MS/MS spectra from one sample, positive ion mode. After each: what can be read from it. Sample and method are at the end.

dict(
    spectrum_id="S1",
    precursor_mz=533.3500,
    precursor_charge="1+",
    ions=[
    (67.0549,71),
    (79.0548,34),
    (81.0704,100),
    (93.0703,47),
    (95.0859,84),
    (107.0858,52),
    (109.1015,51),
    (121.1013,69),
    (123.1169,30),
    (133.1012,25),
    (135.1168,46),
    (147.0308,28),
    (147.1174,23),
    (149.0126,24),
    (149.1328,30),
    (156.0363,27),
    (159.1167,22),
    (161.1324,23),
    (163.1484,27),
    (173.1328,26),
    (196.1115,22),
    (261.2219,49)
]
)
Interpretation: Fragments with one fitting formula: 173.1328 C13H17+, 163.1484 C12H19+, 161.1324 C12H17+, 159.1167 C12H15+, 149.1328 C11H17+, 109.1015 C8H13+, 107.0858 C8H11+, 95.0859 C7H11+, 93.0703 C7H9+, 81.0704 C6H9+, 79.0548 C6H7+, 67.0549 C5H7+. RT = 5.7 min

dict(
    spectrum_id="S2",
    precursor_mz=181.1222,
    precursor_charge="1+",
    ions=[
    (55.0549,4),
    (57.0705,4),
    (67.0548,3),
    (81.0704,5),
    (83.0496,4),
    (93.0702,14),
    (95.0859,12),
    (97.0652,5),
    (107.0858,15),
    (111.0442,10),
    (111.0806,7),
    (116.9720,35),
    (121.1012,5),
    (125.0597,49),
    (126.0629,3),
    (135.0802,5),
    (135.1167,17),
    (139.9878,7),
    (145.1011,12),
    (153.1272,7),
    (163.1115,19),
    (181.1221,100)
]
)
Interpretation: Fragments with one fitting formula: 125.0597 C7H9O2+, 111.0806 C7H11O+, 111.0442 C6H7O2+, 107.0858 C8H11+, 97.0652 C6H9O+, 95.0859 C7H11+, 93.0702 C7H9+, 83.0496 C5H7O+, 81.0704 C6H9+, 67.0548 C5H7+, 57.0705 C4H9+, 55.0549 C4H7+. RT = 5.5 min

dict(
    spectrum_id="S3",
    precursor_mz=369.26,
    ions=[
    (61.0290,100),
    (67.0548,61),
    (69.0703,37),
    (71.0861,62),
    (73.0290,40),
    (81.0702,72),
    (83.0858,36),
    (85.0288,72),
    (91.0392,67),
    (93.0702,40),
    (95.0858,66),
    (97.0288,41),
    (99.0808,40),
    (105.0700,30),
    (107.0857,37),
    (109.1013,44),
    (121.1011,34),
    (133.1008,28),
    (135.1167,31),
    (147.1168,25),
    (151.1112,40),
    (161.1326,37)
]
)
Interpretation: Fragments with one fitting formula: 161.1326 C12H17+, 109.1013 C8H13+, 107.0857 C8H11+, 105.0700 C8H9+, 99.0808 C6H11O+, 97.0288 C5H5O2+, 95.0858 C7H11+, 93.0702 C7H9+, 91.0392 C3H7O3+, 85.0288 C4H5O2+, 83.0858 C6H11+, 81.0702 C6H9+, 73.0290 C3H5O2+, 71.0861 C5H11+, 69.0703 C5H9+, 67.0548 C5H7+, 61.0290 C2H5O2+. RT = 5.5 min

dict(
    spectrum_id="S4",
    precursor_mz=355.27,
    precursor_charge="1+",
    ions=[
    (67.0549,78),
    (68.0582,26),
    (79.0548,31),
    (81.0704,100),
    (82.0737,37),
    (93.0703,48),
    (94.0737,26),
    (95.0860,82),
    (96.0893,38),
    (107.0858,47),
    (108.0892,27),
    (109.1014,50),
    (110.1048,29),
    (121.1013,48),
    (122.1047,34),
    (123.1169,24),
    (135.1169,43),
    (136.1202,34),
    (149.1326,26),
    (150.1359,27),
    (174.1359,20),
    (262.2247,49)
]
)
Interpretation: Fragments with one fitting formula: 149.1326 C11H17+, 109.1014 C8H13+, 107.0858 C8H11+, 95.0860 C7H11+, 93.0703 C7H9+, 81.0704 C6H9+, 79.0548 C6H7+, 67.0549 C5H7+. RT = 5.8 min

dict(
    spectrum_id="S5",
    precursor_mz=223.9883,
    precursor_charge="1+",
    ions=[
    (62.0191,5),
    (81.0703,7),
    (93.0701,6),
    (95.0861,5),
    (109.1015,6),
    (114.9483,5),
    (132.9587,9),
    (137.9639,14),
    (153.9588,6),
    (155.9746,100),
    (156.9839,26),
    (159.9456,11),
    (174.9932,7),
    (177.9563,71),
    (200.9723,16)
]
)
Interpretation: Reads as inorganic or metal-containing ion. Estimated probability 0.80. RT = 5.8 min

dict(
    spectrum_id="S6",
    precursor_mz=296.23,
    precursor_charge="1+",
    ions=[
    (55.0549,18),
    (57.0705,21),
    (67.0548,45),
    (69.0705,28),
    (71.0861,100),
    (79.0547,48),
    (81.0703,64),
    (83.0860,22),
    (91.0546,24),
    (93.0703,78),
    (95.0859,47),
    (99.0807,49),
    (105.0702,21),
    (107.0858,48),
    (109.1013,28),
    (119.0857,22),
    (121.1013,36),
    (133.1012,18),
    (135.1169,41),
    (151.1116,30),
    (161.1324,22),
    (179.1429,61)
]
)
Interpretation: Tentatively the lipid FA 18:3;O (C18H30O3, [M+H]+). What was isolated is the M+1 isotope of that ion. Estimated probability 0.52. RT = 5.9 min

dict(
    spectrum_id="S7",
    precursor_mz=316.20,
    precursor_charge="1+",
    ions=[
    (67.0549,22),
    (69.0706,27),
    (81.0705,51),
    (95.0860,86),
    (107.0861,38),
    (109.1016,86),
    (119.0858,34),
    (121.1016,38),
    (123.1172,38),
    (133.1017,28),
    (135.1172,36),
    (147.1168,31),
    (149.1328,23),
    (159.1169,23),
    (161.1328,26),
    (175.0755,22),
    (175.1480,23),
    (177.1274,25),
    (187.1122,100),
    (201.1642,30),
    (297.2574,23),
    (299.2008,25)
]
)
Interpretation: Fragments with one fitting formula: 161.1328 C12H17+, 159.1169 C12H15+, 149.1328 C11H17+, 119.0858 C9H11+, 109.1016 C8H13+, 107.0861 C8H11+, 95.0860 C7H11+, 81.0705 C6H9+, 69.0706 C5H9+, 67.0549 C5H7+. RT = 5.5 min

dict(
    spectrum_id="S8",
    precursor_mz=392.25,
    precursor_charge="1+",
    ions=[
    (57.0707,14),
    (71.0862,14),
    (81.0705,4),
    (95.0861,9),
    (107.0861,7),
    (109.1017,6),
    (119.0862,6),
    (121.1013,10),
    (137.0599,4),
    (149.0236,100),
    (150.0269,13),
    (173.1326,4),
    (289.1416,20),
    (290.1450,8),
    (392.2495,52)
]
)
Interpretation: Fragments with one fitting formula: 119.0862 C9H11+, 109.1017 C8H13+, 107.0861 C8H11+, 95.0861 C7H11+, 71.0862 C5H11+. RT = 5.5 min

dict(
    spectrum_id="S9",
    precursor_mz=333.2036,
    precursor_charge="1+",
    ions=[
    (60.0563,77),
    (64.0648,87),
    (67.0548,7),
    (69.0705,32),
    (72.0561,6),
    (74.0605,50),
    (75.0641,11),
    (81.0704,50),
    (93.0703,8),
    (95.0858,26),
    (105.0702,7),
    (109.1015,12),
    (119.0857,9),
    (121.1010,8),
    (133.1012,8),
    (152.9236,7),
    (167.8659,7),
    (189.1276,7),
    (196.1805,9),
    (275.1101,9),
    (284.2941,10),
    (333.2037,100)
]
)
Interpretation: Fragments with one fitting formula: 119.0857 C9H11+, 109.1015 C8H13+, 105.0702 C8H9+, 95.0858 C7H11+, 93.0703 C7H9+, 81.0704 C6H9+, 74.0605 C3H8NO+, 69.0705 C5H9+, 67.0548 C5H7+. RT = 5.5 min

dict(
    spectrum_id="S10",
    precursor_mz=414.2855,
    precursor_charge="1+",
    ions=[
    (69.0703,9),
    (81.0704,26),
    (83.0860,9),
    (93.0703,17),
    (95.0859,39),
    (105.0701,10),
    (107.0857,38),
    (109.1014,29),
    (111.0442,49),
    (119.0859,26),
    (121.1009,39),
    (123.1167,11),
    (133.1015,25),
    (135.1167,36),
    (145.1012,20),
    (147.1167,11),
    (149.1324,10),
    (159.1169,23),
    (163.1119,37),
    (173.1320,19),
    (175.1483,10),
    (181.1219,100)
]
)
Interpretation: Fragments with one fitting formula: 173.1320 C13H17+, 163.1119 C11H15O+, 159.1169 C12H15+, 149.1324 C11H17+, 145.1012 C11H13+, 119.0859 C9H11+, 111.0442 C6H7O2+, 109.1014 C8H13+, 107.0857 C8H11+, 105.0701 C8H9+, 95.0859 C7H11+, 93.0703 C7H9+, 83.0860 C6H11+, 81.0704 C6H9+, 69.0703 C5H9+. RT = 5.6 min

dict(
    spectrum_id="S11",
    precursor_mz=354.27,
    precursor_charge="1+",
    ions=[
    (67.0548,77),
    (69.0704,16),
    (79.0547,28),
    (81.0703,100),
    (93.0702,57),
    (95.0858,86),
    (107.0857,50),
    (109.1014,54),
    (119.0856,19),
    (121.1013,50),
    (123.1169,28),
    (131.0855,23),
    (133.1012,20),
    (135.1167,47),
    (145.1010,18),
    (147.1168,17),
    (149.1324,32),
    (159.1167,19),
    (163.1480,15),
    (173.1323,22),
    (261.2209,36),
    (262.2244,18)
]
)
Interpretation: Fragments with one fitting formula: 149.1324 C11H17+, 145.1010 C11H13+, 131.0855 C10H11+, 119.0856 C9H11+, 109.1014 C8H13+, 107.0857 C8H11+, 95.0858 C7H11+, 93.0702 C7H9+, 81.0703 C6H9+, 79.0547 C6H7+, 69.0704 C5H9+, 67.0548 C5H7+. RT = 5.7 min

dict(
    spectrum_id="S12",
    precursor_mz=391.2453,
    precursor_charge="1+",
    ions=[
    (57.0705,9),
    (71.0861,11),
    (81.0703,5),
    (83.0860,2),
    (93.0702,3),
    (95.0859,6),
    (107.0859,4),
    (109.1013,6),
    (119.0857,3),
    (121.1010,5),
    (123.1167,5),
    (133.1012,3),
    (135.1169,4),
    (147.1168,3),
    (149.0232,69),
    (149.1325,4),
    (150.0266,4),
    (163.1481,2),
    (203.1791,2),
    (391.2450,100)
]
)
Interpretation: Fragments with one fitting formula: 149.1325 C11H17+, 109.1013 C8H13+, 107.0859 C8H11+, 95.0859 C7H11+, 81.0703 C6H9+, 71.0861 C5H11+, 57.0705 C4H9+. RT = 5.6 min

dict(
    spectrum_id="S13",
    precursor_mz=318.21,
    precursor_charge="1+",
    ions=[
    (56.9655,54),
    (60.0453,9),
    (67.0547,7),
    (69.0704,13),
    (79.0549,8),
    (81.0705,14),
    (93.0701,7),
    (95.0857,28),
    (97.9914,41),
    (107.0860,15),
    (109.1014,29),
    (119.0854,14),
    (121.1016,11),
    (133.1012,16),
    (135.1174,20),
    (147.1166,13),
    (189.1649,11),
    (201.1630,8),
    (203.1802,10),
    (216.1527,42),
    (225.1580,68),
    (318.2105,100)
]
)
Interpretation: Fragments with one fitting formula: 109.1014 C8H13+, 107.0860 C8H11+, 95.0857 C7H11+, 93.0701 C7H9+, 81.0705 C6H9+, 79.0549 C6H7+, 69.0704 C5H9+, 67.0547 C5H7+. RT = 5.9 min

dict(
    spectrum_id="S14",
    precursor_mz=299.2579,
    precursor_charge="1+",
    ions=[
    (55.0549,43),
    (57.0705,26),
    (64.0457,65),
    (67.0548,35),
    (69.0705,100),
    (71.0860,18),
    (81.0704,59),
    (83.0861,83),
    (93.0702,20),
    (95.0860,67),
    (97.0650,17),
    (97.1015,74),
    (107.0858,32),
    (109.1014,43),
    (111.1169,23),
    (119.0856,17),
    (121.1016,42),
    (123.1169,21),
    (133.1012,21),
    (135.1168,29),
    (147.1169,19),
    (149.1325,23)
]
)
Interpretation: Fragments with one fitting formula: 111.1169 C8H15+, 109.1014 C8H13+, 97.1015 C7H13+, 97.0650 C6H9O+, 95.0860 C7H11+, 93.0702 C7H9+, 83.0861 C6H11+, 81.0704 C6H9+, 71.0860 C5H11+, 69.0705 C5H9+, 67.0548 C5H7+, 57.0705 C4H9+, 55.0549 C4H7+. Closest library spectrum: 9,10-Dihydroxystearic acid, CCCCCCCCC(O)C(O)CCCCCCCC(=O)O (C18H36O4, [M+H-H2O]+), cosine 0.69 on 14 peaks; too weak to name it. RT = 5.9 min

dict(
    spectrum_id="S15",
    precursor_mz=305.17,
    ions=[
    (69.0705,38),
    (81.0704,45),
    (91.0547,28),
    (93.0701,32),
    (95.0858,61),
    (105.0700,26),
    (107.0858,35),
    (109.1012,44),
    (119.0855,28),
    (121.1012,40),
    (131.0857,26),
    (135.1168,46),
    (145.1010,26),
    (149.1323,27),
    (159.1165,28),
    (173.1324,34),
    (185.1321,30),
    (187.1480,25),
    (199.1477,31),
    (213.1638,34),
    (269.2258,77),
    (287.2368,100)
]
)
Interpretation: Fragments with one fitting formula: 173.1324 C13H17+, 145.1010 C11H13+, 131.0857 C10H11+, 119.0855 C9H11+, 109.1012 C8H13+, 107.0858 C8H11+, 105.0700 C8H9+, 95.0858 C7H11+, 93.0701 C7H9+, 91.0547 C7H7+, 81.0704 C6H9+, 69.0705 C5H9+. Commonly read as 91.0547 (benzyl or tropylium), though other structures fit. RT = 5.6 min

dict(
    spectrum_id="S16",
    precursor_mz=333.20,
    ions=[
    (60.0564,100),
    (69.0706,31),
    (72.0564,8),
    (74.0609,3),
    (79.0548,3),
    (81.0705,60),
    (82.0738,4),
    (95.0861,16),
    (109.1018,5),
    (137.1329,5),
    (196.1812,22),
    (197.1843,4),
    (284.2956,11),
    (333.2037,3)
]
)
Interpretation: Fragments with one fitting formula: 137.1329 C10H17+, 95.0861 C7H11+, 81.0705 C6H9+, 69.0706 C5H9+. RT = 5.5 min

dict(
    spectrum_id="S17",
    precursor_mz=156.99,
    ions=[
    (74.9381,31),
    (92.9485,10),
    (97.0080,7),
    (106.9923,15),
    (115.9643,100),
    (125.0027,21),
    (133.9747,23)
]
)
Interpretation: Reads as inorganic or metal-containing ion. A better scan would help confirm this. Estimated probability 0.70. RT = 5.7 min

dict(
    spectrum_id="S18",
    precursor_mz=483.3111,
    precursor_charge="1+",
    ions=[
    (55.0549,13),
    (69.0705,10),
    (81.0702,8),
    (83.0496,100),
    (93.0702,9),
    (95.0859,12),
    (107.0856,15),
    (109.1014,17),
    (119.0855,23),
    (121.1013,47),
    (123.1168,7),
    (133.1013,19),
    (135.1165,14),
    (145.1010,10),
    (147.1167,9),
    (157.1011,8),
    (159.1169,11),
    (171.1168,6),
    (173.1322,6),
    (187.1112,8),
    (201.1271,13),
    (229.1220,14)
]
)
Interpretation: Fragments with one fitting formula: 173.1322 C13H17+, 171.1168 C13H15+, 159.1169 C12H15+, 157.1011 C12H13+, 145.1010 C11H13+, 119.0855 C9H11+, 109.1014 C8H13+, 107.0856 C8H11+, 95.0859 C7H11+, 93.0702 C7H9+, 83.0496 C5H7O+, 81.0702 C6H9+, 69.0705 C5H9+, 55.0549 C4H7+. RT = 5.8 min

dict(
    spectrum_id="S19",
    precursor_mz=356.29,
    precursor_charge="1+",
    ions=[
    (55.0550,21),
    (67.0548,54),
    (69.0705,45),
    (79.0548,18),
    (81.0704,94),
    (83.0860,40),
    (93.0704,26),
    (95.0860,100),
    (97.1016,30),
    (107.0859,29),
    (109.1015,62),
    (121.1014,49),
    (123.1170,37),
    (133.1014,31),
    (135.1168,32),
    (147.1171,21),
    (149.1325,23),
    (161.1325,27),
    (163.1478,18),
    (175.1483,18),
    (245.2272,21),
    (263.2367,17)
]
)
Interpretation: Fragments with one fitting formula: 163.1478 C12H19+, 149.1325 C11H17+, 109.1015 C8H13+, 107.0859 C8H11+, 97.1016 C7H13+, 95.0860 C7H11+, 93.0704 C7H9+, 83.0860 C6H11+, 81.0704 C6H9+, 79.0548 C6H7+, 69.0705 C5H9+, 67.0548 C5H7+, 55.0550 C4H7+. RT = 5.7 min

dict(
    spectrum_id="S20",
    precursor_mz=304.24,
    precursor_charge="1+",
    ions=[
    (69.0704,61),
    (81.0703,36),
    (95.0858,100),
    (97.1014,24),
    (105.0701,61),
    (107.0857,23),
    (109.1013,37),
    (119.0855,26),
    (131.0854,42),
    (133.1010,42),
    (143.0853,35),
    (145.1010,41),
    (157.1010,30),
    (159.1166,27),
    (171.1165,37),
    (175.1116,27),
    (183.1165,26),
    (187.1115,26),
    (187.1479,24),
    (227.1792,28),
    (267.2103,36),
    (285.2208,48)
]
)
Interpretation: Fragments with one fitting formula: 171.1165 C13H15+, 159.1166 C12H15+, 157.1010 C12H13+, 145.1010 C11H13+, 143.0853 C11H11+, 131.0854 C10H11+, 119.0855 C9H11+, 109.1013 C8H13+, 107.0857 C8H11+, 105.0701 C8H9+, 97.1014 C7H13+, 95.0858 C7H11+, 81.0703 C6H9+, 69.0704 C5H9+. RT = 5.7 min

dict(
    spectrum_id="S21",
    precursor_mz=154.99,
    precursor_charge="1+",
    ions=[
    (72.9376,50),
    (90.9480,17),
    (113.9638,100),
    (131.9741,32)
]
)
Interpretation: Reads as inorganic or metal-containing ion. Estimated probability 0.80. RT = 5.6 min

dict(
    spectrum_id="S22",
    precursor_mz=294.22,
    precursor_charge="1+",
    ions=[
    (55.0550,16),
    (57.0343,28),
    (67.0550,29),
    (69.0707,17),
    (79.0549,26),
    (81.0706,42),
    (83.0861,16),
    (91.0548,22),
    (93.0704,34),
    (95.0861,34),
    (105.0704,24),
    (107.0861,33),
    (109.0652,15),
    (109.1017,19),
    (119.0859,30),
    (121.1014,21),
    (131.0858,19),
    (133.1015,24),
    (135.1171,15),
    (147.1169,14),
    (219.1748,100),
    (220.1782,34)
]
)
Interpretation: Fragments with one fitting formula: 131.0858 C10H11+, 119.0859 C9H11+, 109.1017 C8H13+, 109.0652 C7H9O+, 107.0861 C8H11+, 105.0704 C8H9+, 95.0861 C7H11+, 93.0704 C7H9+, 91.0548 C7H7+, 83.0861 C6H11+, 81.0706 C6H9+, 79.0549 C6H7+, 69.0707 C5H9+, 67.0550 C5H7+. Commonly read as 91.0548 (benzyl or tropylium), though other structures fit. RT = 5.5 min

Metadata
Organism or sample type: Euphorbiaceae
Acquired on: Q-Exactive Plus
Preparation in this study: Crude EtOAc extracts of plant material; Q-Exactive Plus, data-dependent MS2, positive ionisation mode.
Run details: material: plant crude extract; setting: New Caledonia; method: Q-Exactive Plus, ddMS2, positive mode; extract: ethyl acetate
Data set: New Caledonian Euphorbiaceae part1
